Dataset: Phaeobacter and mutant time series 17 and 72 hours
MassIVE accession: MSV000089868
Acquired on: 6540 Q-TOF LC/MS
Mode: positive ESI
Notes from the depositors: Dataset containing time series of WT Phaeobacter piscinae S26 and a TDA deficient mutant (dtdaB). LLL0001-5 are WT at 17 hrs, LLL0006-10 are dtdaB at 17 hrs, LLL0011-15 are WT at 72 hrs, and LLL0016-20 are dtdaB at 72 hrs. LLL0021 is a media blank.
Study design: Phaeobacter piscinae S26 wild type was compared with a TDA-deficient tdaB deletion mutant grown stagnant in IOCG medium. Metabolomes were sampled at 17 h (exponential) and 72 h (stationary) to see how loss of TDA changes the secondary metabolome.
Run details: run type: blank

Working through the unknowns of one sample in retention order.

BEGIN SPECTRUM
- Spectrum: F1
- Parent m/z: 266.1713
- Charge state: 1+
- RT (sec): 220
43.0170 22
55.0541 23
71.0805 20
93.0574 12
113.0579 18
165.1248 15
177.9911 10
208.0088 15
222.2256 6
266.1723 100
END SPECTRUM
Tentative composition C13H25NNaO3+. Another ion of the same compound would help confirm this.
Peaks: 43.0170 = C2H3O+; 55.0541 = C4H7+; 93.0574 = C6H7N+•; 113.0579 = C4H10NaO2+ (loss of C9H15NO); 165.1248 = C9H18NaO+ (loss of C4H7NO2); 266.1723 = C13H25NNaO3+ (precursor)

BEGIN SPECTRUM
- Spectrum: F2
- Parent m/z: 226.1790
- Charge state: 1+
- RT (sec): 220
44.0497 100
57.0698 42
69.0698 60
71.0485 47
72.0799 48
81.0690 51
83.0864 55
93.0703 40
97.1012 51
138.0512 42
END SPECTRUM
Tentative composition C13H24NO2+.
Peaks: 44.0497 = C2H6N+ (loss of C11H18O2); 57.0698 = C4H9+ (loss of C9H15NO2); 69.0698 = C5H9+ (loss of C8H15NO2); 71.0485 = C4H7O+ (loss of C9H17NO); 72.0799 = C4H10N+ (loss of C9H14O2); 81.0690 = C6H9+ (loss of C7H15NO2); 83.0864 = C6H11+ (loss of C7H13NO2); 93.0703 = C7H9+ (loss of C6H15NO2); 97.1012 = C7H13+ (loss of C6H11NO2)

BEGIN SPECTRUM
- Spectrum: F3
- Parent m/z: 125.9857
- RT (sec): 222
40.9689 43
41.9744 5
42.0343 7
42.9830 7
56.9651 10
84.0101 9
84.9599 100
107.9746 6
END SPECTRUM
Reads as inorganic or metal-containing ion.

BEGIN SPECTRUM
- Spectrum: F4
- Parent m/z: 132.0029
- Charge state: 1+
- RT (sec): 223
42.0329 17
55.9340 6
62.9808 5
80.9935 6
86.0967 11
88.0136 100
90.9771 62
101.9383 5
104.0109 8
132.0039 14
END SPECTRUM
Reads as inorganic or metal-containing ion. A better scan would help confirm this.

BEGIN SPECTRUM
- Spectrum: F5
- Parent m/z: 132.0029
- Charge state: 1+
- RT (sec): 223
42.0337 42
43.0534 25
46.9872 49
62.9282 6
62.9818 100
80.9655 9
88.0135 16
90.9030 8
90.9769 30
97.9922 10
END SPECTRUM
Reads as inorganic or metal-containing ion.

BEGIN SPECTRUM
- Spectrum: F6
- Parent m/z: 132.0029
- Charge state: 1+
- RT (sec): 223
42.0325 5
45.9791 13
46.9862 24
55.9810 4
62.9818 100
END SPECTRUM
Reads as inorganic or metal-containing ion.

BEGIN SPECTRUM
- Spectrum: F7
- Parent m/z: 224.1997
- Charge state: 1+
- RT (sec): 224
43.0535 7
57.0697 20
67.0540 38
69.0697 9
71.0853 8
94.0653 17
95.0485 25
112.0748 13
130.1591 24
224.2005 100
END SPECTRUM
Tentatively N-octylhexa-2,4-dienamide, CC=CC=CC(=O)NCCCCCCCC (C14H25NO, [M+H]+).
Structure candidates for C14H25NO [M+H]+, most likely first: N-octylhexa-2,4-dienamide, CC=CC=CC(=O)NCCCCCCCC: 0.56; other: 0.44
Peaks: 43.0535 = C3H7+ (loss of C11H19NO); 57.0697 = C4H9+ (loss of C10H17NO); 67.0540 = C5H7+ (loss of C9H19NO); 69.0697 = C5H9+ (loss of C9H17NO); 71.0853 = C5H11+ (loss of C9H15NO); 94.0653 = C6H8N+ (loss of C8H18O); 95.0485 = C6H7O+ (loss of C8H19N); 112.0748 = C6H10NO+ (loss of C8H16); 130.1591 = C8H20N+ (loss of C6H6O); 224.2005 = C14H26NO+ (precursor)

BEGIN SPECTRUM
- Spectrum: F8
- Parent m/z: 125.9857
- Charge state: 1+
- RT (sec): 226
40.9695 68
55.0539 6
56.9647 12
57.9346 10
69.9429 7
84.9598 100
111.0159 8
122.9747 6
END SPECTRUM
Reads as inorganic or metal-containing ion.

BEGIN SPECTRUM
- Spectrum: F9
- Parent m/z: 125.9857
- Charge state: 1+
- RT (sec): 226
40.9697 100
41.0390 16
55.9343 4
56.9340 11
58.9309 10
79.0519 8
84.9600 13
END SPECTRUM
Reads as inorganic or metal-containing ion. A better scan would help confirm this.

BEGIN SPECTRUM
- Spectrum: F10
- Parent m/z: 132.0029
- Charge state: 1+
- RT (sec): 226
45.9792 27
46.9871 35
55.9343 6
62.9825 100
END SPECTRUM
Reads as inorganic or metal-containing ion.

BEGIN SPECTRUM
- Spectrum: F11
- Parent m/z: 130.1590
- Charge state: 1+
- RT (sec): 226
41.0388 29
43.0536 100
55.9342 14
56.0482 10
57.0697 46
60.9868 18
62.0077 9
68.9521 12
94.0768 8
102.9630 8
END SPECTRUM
Ion formula C8H20N+; adduct and structure open. A better scan would help confirm this.
Peaks: 41.0388 = C3H5+ (loss of C5H15N); 43.0536 = C3H7+ (loss of C5H13N); 57.0697 = C4H9+ (loss of C4H11N)

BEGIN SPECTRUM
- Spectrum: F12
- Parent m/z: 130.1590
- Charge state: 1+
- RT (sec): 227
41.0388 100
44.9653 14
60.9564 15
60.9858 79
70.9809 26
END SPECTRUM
Ion formula C8H20N+; adduct and structure open. Some main peaks are unassigned, so the spectrum may be mixed.

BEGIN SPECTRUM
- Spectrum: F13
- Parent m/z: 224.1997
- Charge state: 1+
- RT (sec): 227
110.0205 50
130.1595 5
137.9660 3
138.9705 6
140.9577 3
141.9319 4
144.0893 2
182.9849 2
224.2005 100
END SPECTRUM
Ion formula C14H26NO+; adduct and structure open. A better scan would help confirm this.

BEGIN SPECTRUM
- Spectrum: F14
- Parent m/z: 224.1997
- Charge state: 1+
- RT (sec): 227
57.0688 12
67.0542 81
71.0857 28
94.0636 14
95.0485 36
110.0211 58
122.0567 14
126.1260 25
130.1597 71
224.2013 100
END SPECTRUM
C14H26NO+; most likely C14H25NO as [M+H]+. No structure assigned.
Peaks: 57.0688 = C4H9+ (loss of C10H17NO); 67.0542 = C5H7+ (loss of C9H19NO); 71.0857 = C5H11+ (loss of C9H15NO); 95.0485 = C6H7O+ (loss of C8H19N); 130.1597 = C8H20N+ (loss of C6H6O); 224.2013 = C14H26NO+ (precursor)

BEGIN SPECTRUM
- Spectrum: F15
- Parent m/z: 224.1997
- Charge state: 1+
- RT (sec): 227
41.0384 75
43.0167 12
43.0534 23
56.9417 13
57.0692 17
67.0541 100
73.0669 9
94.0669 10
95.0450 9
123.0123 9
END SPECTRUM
Ion formula C14H26NO+; adduct and structure open. A better scan would help confirm this.
Peaks: 41.0384 = C3H5+ (loss of C11H21NO); 43.0167 = C2H3O+ (loss of C12H23N); 43.0534 = C3H7+ (loss of C11H19NO); 57.0692 = C4H9+ (loss of C10H17NO); 67.0541 = C5H7+ (loss of C9H19NO)

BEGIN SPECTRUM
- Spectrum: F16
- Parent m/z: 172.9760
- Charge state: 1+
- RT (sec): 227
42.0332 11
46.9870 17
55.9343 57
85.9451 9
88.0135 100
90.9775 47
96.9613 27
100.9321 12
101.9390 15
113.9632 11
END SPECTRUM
Reads as inorganic or metal-containing ion.

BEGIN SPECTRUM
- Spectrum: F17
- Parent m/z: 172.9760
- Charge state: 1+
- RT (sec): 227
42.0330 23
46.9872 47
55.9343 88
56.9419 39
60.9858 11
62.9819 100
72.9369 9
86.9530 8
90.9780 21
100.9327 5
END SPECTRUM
Reads as inorganic or metal-containing ion.

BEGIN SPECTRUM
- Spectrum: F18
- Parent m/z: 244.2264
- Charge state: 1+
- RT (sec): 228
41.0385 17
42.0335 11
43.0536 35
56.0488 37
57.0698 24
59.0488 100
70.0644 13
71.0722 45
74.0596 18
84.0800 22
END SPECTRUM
C14H30NO2+; most likely C14H29NO2 as [M+H]+. No structure assigned.
Peaks: 41.0385 = C3H5+; 42.0335 = C2H4N+; 43.0536 = C3H7+; 56.0488 = C3H6N+ (loss of C11H24O2); 57.0698 = C4H9+ (loss of C10H21NO2); 59.0488 = C3H7O+ (loss of C11H23NO); 70.0644 = C4H8N+ (loss of C10H22O2); 74.0596 = C3H8NO+ (loss of C11H22O); 84.0800 = C5H10N+ (loss of C9H20O2)

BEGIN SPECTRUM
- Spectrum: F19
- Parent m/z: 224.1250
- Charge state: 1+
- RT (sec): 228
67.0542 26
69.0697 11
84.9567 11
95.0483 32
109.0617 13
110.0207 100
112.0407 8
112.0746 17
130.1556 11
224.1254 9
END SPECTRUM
Tentative composition C10H19NNaO3+.
Structure candidates for C10H19NO3 [M+Na]+, most likely first: 8(S)-Amino-2(R)-methyl-7-oxononanoic acid, CC(N)C(=O)CCCCC(C)C(=O)O: 0.17; other: 0.83
Peaks: 67.0542 = C5H7+ (loss of C5H12NNaO3); 69.0697 = C5H9+ (loss of C5H10NNaO3); 95.0483 = C6H7O+ (loss of C4H12NNaO2); 109.0617 = C5H10NaO+ (loss of C5H9NO2); 110.0207 = C3H5NNaO2+ (loss of C7H14O); 112.0746 = C6H10NO+ (loss of C4H9NaO2); 224.1254 = C10H19NNaO3+ (precursor)

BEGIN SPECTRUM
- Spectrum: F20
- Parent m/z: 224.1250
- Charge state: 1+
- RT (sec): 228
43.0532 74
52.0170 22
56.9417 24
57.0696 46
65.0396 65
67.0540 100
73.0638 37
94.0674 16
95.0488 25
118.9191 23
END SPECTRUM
Fragments with one fitting formula: 67.0540 C5H7+, 57.0696 C4H9+, 52.0170 C3H2N+, 43.0532 C3H7+.

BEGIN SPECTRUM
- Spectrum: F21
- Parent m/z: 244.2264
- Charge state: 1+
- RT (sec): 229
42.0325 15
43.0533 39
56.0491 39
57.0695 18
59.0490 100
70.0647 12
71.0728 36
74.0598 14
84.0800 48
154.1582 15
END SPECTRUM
C14H30NO2+; most likely C14H29NO2 as [M+H]+. No structure assigned.
Peaks: 43.0533 = C3H7+; 56.0491 = C3H6N+ (loss of C11H24O2); 57.0695 = C4H9+ (loss of C10H21NO2); 59.0490 = C3H7O+ (loss of C11H23NO); 70.0647 = C4H8N+ (loss of C10H22O2); 74.0598 = C3H8NO+ (loss of C11H22O); 84.0800 = C5H10N+ (loss of C9H20O2); 154.1582 = C10H20N+ (loss of C4H10O2)

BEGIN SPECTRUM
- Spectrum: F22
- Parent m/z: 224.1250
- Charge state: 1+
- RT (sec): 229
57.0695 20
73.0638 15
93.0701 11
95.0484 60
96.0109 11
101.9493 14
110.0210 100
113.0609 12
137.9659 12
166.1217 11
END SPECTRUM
Fragments with one fitting formula: 57.0695 C4H9+. Candidate ion formulas, none certain: C10H19NNaO3+ (68% of fragment height).

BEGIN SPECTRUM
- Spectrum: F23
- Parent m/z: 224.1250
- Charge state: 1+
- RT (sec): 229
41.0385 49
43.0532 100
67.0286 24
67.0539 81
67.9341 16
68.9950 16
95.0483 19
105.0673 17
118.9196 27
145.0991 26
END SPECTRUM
Fragments with one fitting formula: 67.0539 C5H7+, 43.0532 C3H7+, 41.0385 C3H5+.

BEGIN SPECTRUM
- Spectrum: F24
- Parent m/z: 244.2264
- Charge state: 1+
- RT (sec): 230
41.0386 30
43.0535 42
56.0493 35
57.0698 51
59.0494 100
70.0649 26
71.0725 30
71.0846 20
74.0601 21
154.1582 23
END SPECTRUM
C14H30NO2+; most likely C14H29NO2 as [M+H]+. No structure assigned.
Peaks: 41.0386 = C3H5+; 43.0535 = C3H7+; 56.0493 = C3H6N+ (loss of C11H24O2); 57.0698 = C4H9+ (loss of C10H21NO2); 59.0494 = C3H7O+ (loss of C11H23NO); 70.0649 = C4H8N+ (loss of C10H22O2); 71.0846 = C5H11+ (loss of C9H19NO2); 74.0601 = C3H8NO+ (loss of C11H22O); 154.1582 = C10H20N+ (loss of C4H10O2)

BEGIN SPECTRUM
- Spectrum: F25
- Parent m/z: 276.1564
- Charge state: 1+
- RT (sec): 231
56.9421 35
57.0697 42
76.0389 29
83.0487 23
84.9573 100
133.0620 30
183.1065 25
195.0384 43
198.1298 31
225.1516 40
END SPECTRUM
Fragments with one fitting formula: 76.0389 C2H6NO2+, 57.0697 C4H9+.

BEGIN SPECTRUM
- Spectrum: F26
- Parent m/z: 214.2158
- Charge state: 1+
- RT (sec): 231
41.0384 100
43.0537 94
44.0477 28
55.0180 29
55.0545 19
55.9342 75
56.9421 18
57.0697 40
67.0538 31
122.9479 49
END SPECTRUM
Tentative composition C13H28NO+.
Peaks: 41.0384 = C3H5+ (loss of C10H23NO); 43.0537 = C3H7+ (loss of C10H21NO); 55.0180 = C3H3O+ (loss of C10H25N); 55.0545 = C4H7+ (loss of C9H21NO); 57.0697 = C4H9+ (loss of C9H19NO); 67.0538 = C5H7+ (loss of C8H21NO)

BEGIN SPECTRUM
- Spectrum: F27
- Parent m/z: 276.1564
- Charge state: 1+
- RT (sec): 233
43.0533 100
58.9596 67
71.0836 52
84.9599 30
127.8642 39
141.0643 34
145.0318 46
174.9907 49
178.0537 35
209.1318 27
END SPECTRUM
Fragments with one fitting formula: 43.0533 C3H7+.

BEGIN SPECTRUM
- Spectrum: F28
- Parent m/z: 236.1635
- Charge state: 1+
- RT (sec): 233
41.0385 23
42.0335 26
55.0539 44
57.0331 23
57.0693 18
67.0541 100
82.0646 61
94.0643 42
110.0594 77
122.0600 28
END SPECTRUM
C14H22NO2+; most likely C14H21NO2 as [M+H]+. No structure assigned.
Peaks: 41.0385 = C3H5+ (loss of C11H17NO2); 42.0335 = C2H4N+ (loss of C12H18O2); 55.0539 = C4H7+ (loss of C10H15NO2); 57.0331 = C3H5O+ (loss of C11H17NO); 57.0693 = C4H9+ (loss of C10H13NO2); 67.0541 = C5H7+ (loss of C9H15NO2); 82.0646 = C5H8N+ (loss of C9H14O2); 94.0643 = C6H8N+ (loss of C8H14O2); 110.0594 = C6H8NO+ (loss of C8H14O); 122.0600 = C7H8NO+ (loss of C7H14O)

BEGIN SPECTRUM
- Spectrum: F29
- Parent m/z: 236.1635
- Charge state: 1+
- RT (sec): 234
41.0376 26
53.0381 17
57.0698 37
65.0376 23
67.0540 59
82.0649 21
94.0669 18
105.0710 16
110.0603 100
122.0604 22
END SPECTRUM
C14H22NO2+; most likely C14H21NO2 as [M+H]+. No structure assigned.
Peaks: 41.0376 = C3H5+ (loss of C11H17NO2); 53.0381 = C4H5+ (loss of C10H17NO2); 57.0698 = C4H9+ (loss of C10H13NO2); 65.0376 = C5H5+ (loss of C9H17NO2); 67.0540 = C5H7+ (loss of C9H15NO2); 82.0649 = C5H8N+ (loss of C9H14O2); 110.0603 = C6H8NO+ (loss of C8H14O); 122.0604 = C7H8NO+ (loss of C7H14O)

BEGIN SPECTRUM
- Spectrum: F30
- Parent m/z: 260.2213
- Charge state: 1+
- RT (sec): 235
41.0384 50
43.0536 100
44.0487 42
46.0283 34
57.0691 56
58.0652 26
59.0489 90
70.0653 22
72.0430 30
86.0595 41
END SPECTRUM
C14H30NO3+; most likely C14H29NO3 as [M+H]+. No structure assigned.
Peaks: 41.0384 = C3H5+; 43.0536 = C3H7+; 44.0487 = C2H6N+; 46.0283 = CH4NO+; 57.0691 = C4H9+; 58.0652 = C3H8N+; 59.0489 = C3H7O+; 70.0653 = C4H8N+ (loss of C10H22O3); 86.0595 = C4H8NO+ (loss of C10H22O2)

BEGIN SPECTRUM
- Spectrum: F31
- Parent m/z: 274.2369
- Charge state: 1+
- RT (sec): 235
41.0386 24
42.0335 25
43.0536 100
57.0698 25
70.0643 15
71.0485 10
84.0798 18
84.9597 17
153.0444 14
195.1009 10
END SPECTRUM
Tentative composition C15H32NO3+.
Peaks: 41.0386 = C3H5+; 42.0335 = C2H4N+; 43.0536 = C3H7+; 57.0698 = C4H9+; 70.0643 = C4H8N+; 71.0485 = C4H7O+; 84.0798 = C5H10N+ (loss of C10H22O3)

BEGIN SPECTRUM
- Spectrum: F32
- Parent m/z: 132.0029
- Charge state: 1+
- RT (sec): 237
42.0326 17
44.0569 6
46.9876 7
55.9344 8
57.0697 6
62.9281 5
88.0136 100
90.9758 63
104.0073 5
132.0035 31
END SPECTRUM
Reads as inorganic or metal-containing ion. A better scan would help confirm this.

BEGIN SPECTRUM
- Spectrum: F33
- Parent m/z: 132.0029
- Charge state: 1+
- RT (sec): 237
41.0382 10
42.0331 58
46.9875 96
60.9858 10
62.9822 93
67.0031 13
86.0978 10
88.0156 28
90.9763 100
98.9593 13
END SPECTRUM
Reads as inorganic or metal-containing ion.

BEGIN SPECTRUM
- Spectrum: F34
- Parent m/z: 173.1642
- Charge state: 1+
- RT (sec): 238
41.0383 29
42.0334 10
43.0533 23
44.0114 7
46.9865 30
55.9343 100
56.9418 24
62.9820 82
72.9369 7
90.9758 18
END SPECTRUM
Fragments with one fitting formula: 43.0533 C3H7+, 42.0334 C2H4N+, 41.0383 C3H5+.
